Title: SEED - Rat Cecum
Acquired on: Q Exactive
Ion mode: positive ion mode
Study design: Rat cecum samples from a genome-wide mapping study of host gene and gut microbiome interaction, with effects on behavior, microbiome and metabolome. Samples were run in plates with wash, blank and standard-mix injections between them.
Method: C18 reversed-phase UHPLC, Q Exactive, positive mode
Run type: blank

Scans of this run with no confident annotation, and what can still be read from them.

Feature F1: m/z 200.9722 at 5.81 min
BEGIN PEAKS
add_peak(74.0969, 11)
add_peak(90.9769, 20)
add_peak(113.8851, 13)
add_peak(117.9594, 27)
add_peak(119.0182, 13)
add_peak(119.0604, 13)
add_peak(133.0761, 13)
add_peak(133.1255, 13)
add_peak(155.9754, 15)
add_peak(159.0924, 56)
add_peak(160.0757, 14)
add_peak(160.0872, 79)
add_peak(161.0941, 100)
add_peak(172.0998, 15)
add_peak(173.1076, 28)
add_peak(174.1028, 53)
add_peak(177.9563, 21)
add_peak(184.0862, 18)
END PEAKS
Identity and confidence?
Reads as inorganic or metal-containing ion. A better scan would help confirm this. (p = 0.78)

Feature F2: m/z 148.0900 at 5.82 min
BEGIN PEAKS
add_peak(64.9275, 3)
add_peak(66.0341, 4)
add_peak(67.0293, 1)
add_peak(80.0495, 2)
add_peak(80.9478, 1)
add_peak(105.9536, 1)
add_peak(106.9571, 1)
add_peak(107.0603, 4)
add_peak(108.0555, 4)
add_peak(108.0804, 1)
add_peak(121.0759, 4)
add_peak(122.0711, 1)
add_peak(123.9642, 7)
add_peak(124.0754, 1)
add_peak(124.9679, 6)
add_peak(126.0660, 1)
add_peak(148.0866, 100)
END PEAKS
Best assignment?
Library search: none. No formula scored well.

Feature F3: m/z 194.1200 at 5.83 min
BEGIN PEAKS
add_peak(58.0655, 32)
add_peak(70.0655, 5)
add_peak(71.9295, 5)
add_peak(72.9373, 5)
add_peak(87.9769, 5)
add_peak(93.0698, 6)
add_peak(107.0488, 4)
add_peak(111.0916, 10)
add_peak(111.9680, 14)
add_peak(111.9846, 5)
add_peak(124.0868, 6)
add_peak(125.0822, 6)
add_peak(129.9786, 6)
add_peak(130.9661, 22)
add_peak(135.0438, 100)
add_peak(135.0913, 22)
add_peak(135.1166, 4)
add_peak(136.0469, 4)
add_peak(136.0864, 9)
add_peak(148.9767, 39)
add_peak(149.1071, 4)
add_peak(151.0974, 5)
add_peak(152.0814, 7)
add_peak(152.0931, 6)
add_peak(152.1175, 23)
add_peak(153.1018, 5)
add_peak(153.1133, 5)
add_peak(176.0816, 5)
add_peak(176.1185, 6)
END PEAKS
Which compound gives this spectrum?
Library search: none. No formula scored well.

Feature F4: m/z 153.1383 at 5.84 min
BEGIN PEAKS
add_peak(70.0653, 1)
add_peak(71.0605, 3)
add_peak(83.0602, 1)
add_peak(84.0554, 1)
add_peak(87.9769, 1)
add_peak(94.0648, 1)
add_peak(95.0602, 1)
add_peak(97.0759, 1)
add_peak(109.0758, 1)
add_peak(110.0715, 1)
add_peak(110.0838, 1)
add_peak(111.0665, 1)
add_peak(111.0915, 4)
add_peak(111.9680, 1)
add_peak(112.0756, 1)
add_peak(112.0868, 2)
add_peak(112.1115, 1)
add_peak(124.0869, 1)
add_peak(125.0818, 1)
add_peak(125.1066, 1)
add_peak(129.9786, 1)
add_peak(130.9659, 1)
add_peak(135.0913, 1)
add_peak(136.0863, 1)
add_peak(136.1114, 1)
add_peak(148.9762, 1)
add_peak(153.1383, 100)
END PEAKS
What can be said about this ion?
Ion formula probably C9H17N2+. (p = 0.90).
Peaks: m/z 70.0653 C4H8N+ (C5H9N lost); m/z 71.0605 C3H7N2+ (C6H10 lost); m/z 83.0602 C4H7N2+ (C5H10 lost); m/z 94.0648 C6H8N+ (C3H9N lost); m/z 95.0602 C5H7N2+ (C4H10 lost); m/z 97.0759 C5H9N2+ (C4H8 lost); m/z 109.0758 C6H9N2+ (C3H8 lost); m/z 111.0915 C6H11N2+ (C3H6 lost); m/z 112.1115 C7H14N+ (C2H3N lost); m/z 125.1066 C7H13N2+ (C2H4 lost); m/z 136.1114 C9H14N+ (NH3 lost); m/z 153.1383 C9H17N2+ precursor

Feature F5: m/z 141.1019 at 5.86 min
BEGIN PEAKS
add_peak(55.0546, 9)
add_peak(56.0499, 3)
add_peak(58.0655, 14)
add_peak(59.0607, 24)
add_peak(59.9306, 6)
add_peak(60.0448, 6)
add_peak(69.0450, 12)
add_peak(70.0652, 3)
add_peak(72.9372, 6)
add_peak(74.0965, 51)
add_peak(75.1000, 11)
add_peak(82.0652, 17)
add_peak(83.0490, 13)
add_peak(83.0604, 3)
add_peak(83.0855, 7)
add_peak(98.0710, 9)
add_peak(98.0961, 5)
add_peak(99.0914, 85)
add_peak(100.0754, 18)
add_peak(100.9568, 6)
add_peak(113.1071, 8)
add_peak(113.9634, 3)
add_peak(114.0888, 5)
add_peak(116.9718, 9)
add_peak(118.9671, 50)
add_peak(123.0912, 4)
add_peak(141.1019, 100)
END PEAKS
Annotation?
C7H13N2O+; most likely C7H12N2O as [M+H]+. No structure assigned. (p = 0.89).
Peaks: m/z 55.0546 C4H7+ (C3H6N2O lost); m/z 58.0655 C3H8N+ (C4H5NO lost); m/z 59.0607 C2H7N2+ (C5H6O lost); m/z 60.0448 C2H6NO+ (C5H7N lost); m/z 69.0450 C3H5N2+ (C4H8O lost); m/z 74.0965 C4H12N+ (C3HNO lost); m/z 82.0652 C5H8N+ (C2H5NO lost); m/z 83.0490 C5H7O+ (C2H6N2 lost); m/z 83.0855 C6H11+ (CH2N2O lost); m/z 98.0961 C6H12N+ (HNCO lost); m/z 99.0914 C5H11N2+ (C2H2O lost); m/z 100.0754 C5H10NO+ (C2H3N lost); m/z 113.1071 C6H13N2+ (CO lost); m/z 123.0912 C7H11N2+ (H2O lost); m/z 141.1019 C7H13N2O+ precursor

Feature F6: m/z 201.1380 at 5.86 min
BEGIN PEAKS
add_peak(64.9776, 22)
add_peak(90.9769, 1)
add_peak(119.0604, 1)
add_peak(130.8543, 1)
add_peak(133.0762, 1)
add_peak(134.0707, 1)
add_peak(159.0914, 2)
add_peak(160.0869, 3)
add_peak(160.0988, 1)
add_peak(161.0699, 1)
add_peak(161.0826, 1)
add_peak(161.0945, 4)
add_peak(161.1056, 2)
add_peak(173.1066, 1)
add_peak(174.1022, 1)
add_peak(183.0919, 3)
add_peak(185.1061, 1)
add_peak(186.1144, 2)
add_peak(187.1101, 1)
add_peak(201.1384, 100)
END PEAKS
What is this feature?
Ion formula probably C13H17N2+. A better scan would help confirm this.

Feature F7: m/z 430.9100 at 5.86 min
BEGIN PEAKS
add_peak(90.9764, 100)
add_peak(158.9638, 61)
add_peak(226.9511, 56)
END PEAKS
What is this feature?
Reads as inorganic or metal-containing ion. (p = 0.80)

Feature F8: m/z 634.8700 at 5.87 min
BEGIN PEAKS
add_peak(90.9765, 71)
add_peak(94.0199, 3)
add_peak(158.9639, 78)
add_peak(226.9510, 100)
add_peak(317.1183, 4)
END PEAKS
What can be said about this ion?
Reads as inorganic or metal-containing ion. (p = 0.80)

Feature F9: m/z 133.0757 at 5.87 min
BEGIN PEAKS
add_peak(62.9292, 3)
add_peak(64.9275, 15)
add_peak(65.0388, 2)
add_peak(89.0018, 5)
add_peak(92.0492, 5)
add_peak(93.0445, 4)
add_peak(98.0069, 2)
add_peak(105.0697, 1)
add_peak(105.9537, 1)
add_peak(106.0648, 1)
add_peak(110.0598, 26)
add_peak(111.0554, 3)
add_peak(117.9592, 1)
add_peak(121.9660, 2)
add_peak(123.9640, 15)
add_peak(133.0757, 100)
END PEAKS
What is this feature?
Ion formula probably C8H9N2+. This spectrum alone may not be enough to confirm it.

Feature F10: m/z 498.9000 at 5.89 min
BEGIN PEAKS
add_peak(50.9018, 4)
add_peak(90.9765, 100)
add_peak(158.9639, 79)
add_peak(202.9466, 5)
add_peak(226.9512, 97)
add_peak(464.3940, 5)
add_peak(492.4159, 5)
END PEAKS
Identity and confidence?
Reads as salt cluster ion (C7H3O10F6Na6+). (p = 0.96)

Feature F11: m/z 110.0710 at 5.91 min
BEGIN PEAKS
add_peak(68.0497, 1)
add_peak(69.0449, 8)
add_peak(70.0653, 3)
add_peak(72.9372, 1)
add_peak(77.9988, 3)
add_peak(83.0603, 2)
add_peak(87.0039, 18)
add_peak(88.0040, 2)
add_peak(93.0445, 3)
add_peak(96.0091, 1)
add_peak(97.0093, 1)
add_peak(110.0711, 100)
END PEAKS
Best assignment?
Ion formula probably C5H8N3+.

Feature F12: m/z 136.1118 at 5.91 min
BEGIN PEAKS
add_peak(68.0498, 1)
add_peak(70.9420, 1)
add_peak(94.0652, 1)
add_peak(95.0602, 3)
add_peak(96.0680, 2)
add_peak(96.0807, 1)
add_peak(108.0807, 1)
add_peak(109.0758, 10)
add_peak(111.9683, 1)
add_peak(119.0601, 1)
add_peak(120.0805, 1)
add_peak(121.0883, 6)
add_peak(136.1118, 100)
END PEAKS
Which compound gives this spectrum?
Ion formula C9H14N+; adduct and structure open.

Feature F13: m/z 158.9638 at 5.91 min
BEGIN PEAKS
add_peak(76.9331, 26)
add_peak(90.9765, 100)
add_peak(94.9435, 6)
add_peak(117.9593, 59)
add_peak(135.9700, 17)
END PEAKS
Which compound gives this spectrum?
Reads as inorganic or metal-containing ion. (p = 0.80)

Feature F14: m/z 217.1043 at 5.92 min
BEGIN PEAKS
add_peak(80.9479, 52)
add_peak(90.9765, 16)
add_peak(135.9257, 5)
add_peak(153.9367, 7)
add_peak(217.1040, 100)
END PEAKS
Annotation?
Reads as inorganic or metal-containing ion. (p = 0.80)

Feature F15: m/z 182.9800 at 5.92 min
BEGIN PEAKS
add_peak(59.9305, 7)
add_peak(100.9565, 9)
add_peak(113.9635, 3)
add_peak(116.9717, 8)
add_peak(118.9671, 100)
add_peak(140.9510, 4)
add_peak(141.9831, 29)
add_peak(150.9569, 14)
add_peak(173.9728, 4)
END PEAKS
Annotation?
Reads as inorganic or metal-containing ion. (p = 0.80)

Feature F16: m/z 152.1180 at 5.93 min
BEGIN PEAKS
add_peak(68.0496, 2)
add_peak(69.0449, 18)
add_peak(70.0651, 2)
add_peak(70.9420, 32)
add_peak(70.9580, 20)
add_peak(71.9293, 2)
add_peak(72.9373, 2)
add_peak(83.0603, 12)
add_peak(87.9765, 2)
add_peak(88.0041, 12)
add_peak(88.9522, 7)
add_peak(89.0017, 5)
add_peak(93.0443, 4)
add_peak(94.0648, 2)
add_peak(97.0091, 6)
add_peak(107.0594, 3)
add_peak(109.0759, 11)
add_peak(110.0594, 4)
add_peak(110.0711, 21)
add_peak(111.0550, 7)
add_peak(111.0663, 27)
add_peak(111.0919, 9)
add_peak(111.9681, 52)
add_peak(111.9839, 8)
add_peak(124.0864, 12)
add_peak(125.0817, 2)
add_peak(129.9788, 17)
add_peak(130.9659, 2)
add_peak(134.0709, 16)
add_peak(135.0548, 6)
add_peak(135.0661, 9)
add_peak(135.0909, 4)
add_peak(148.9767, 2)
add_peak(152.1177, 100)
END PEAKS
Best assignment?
Ion formula probably C8H14N3+.
